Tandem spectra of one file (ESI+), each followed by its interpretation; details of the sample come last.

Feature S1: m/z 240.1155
strong (>30%): 57.0706 [C4H9+] 71.0861 [C5H11+] 95.0861 [C7H11+]
medium (5-30%): 76.8759 105.0941
-> Tentative composition C13H19ClNO+. This scan alone may not settle the call. Confidence 0.77. It comes off at 11.2 min.

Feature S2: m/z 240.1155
strong (>30%): 57.0706 [C4H9+] 69.0706 [C5H9+] 71.0861 [C5H11+] 81.0705 [C6H9+] 95.0858 [C7H11+]
medium (5-30%): 58.0658 [C3H8N+] 67.0548 [C5H7+] 83.0862 [C6H11+] 85.1015 [C6H13+] 109.1012 [C8H13+] 123.1173 [C9H15+] 225.1037
-> Tentative composition C13H19ClNO+. Confidence 0.80. It comes off at 11.1 min.

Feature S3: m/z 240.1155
strong (>30%): 57.0707 [C4H9+] 58.0660 [C3H8N+] 71.0860 [C5H11+] 95.0857 [C7H11+] 177.2115 183.1735 193.0084 220.9010
-> C13H19ClNO+; most likely C13H18ClNO as [M+H]+. No structure assigned. This scan alone may not settle the call. Confidence 0.77. It comes off at 11.2 min.

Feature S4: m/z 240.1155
strong (>30%): 52.8938 57.0706 [C4H9+] 61.9710 71.0861 [C5H11+] 95.0857 [C7H11+] 109.1015 [C8H13+]
-> Tentative composition C13H19ClNO+. Confidence 0.78. It comes off at 11.1 min.

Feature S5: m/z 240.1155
strong (>30%): 57.0707 [C4H9+] 71.0862 [C5H11+] 95.0859 [C7H11+] 183.1739
medium (5-30%): 109.1016 [C8H13+] 125.1253 144.9380
-> Tentative composition C13H19ClNO+. Confidence 0.78. It comes off at 11.3 min.

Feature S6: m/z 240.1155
strong (>30%): 57.0706 [C4H9+] 67.0551 [C5H7+] 71.0862 [C5H11+] 72.0176 86.0762 91.0187 93.1245 95.0859 [C7H11+] 148.1749
-> Tentative composition C13H19ClNO+. Confidence 0.58. It comes off at 11.2 min.

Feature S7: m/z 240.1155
strong (>30%): 57.0707 [C4H9+] 71.0864 [C5H11+] 95.0861 [C7H11+]
medium (5-30%): 58.0658 [C3H8N+] 67.0549 [C5H7+] 69.0707 [C5H9+] 81.0704 [C6H9+] 83.0860 [C6H11+] 85.1017 [C6H13+] 109.1015 [C8H13+] 183.1749
-> Tentative composition C13H19ClNO+. Confidence 0.54. It comes off at 11.3 min.

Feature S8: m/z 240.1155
strong (>30%): 57.0706 [C4H9+] 71.0862 [C5H11+] 85.1015 [C6H13+] 95.0861 [C7H11+] 183.1749
medium (5-30%): 83.0860 [C6H11+] 109.1017 [C8H13+]
-> Tentative composition C13H19ClNO+. Confidence 0.54. It comes off at 11.2 min.

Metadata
Mass spectrometer: Q Exactive Plus
Preparation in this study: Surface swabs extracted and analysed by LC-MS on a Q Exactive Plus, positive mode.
Method: positive mode, Q Exactive Plus
Run type: pooled QC
Dataset: 06242021-swab-project- -run-by
Accession: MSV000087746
